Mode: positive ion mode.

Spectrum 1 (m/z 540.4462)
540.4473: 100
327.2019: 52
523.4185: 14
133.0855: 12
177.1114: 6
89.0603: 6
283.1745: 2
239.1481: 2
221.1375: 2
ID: Precursor loses NH3 to 523.4185. Ion C28H62NO8+, likely [M+NH4]+ of C28H58O8; structure open. (p = 0.87). RT = 144 s.
Possible structures for C28H58O8 [M+NH4]+ (probability): CCCCCCCCCCCCCCOCCOCCOCCOCCOCCOCCOCCO: 26%; CCCCCCCCCCCCC(C)OCCOCCOCCOCCOCCOCCOCCO (in silico): 6%; something else: 68%

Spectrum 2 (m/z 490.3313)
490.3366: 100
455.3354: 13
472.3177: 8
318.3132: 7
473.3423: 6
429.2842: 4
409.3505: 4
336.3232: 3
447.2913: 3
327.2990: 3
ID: Precursor loses H2O to 472.3177. RT = 146 s

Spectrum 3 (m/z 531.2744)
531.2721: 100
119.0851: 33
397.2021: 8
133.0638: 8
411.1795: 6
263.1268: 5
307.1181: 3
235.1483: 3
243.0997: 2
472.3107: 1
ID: Tentative composition C33H39O6+. This ion alone may not settle the call. (p = 0.80). RT = 147 s

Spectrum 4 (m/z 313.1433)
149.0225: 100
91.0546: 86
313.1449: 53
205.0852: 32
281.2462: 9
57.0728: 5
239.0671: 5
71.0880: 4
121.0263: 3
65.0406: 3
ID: Peaks explained: 149.0225 C8H5O3+, 91.0546 C7H7+. [M+H]+ of C19H20O4; probably Benzyl butyl phthalate, CCCCOC(=O)c1ccccc1C(=O)OCc1ccccc1 or a near isomer. Class: Benzene and substituted derivatives. (p = 0.80). RT = 148 s.
Possible structures for C19H20O4 [M+H]+ (probability): Benzyl butyl phthalate, CCCCOC(=O)c1ccccc1C(=O)OCc1ccccc1: 44%; something else: 56%

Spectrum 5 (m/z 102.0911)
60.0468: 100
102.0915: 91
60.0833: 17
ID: Tentative composition C5H12NO+. RT = 150 s

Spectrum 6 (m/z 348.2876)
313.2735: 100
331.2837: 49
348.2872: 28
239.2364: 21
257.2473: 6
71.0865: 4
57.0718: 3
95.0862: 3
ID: Tentative composition C20H39NNaO2+. This ion alone may not settle the call. (p = 0.73). RT = 150 s

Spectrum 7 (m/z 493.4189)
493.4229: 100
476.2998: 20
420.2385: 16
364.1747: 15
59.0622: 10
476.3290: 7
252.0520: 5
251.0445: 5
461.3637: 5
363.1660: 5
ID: Tentative composition C26H57N2O6+. This ion alone may not settle the call. RT = 151 s

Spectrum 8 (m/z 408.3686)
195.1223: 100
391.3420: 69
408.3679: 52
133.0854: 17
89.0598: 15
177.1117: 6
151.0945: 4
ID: Precursor loses NH3 to 391.3420. [M+NH4]+ of C22H46O5; a weak lead is 2-[2-[2-(2-tetradecoxyethoxy)ethoxy]ethoxy]ethanol, CCCCCCCCCCCCCCOCCOCCOCCOCCO or something close to it. Class: Organooxygen compounds. (p = 0.51). RT = 155 s.
Possible structures for C22H46O5 [M+NH4]+ (probability): 2-[2-[2-(2-tetradecoxyethoxy)ethoxy]ethoxy]ethanol, CCCCCCCCCCCCCCOCCOCCOCCOCCO: 51%; something else: 49%

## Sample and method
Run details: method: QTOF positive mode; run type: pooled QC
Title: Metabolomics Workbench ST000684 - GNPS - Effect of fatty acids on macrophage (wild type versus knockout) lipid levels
